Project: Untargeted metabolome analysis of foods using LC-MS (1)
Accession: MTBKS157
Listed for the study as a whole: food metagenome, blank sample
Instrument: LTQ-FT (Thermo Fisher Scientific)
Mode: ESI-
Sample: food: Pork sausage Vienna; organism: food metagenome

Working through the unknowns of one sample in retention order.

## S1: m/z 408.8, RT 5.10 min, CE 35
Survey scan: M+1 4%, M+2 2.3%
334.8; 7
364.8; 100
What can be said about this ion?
Reads as inorganic or metal-containing ion. Confidence 0.65.

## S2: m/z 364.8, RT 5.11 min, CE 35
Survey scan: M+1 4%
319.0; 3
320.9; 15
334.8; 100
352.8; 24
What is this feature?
Reads as inorganic or metal-containing ion. Confidence 0.65.

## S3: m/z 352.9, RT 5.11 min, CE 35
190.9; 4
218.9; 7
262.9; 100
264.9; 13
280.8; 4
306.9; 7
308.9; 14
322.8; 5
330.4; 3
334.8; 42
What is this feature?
Reads as inorganic or metal-containing ion. Confidence 0.80.

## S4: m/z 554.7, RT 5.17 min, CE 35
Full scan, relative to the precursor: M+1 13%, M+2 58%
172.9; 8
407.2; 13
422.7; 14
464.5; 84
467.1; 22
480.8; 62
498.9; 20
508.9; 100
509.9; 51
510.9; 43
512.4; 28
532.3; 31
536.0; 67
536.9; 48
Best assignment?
Reads as inorganic or metal-containing ion. Confidence 0.65.

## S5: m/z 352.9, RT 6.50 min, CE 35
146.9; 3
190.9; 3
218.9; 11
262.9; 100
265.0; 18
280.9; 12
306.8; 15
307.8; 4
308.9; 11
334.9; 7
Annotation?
Reads as inorganic or metal-containing ion. Confidence 0.65.

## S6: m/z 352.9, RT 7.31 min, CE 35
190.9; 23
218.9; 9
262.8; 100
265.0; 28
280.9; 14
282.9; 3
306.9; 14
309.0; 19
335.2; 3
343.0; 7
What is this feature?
Reads as inorganic or metal-containing ion. Confidence 0.65.

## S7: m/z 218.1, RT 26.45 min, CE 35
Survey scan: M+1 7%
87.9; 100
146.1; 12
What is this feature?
Ion formula probably C9H16NO5-.

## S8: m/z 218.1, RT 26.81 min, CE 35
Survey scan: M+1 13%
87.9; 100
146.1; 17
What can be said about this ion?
Ion formula probably C9H16NO5-. A better scan would help confirm this.

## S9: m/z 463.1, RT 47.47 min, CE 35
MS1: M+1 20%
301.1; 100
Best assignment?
Ion formula probably C21H19O12-. A better scan would help confirm this. Confidence 0.81.

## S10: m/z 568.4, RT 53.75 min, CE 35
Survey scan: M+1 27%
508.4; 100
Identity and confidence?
Ion formula probably C27H55NO9P-. A better scan would help confirm this.

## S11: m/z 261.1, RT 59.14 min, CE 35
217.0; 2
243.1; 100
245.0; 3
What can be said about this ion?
Ion formula probably C16H21O3-. A better scan would help confirm this.

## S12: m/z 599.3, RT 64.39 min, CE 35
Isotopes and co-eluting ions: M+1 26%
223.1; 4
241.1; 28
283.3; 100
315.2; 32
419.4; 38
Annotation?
Ion formula probably C27H52O12P-. A better scan would help confirm this.

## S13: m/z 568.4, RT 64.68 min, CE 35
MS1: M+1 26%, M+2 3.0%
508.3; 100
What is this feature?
Ion formula probably C27H55NO9P-.

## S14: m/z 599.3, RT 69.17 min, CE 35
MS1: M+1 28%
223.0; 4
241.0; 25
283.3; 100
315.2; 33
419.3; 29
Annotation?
A weak lead: LPI 18:0, C27H53O12P, [M-H]-. Confidence 0.52.

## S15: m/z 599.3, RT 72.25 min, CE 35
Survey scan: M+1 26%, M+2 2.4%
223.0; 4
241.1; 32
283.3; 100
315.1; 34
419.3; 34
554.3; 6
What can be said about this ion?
A weak lead: LPI 18:0, C27H53O12P, [M-H]-. Confidence 0.58.

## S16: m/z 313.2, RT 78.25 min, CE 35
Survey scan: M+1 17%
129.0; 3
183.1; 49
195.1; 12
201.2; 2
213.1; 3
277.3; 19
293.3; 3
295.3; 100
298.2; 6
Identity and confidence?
Ion formula probably C18H33O4-. A better scan would help confirm this.
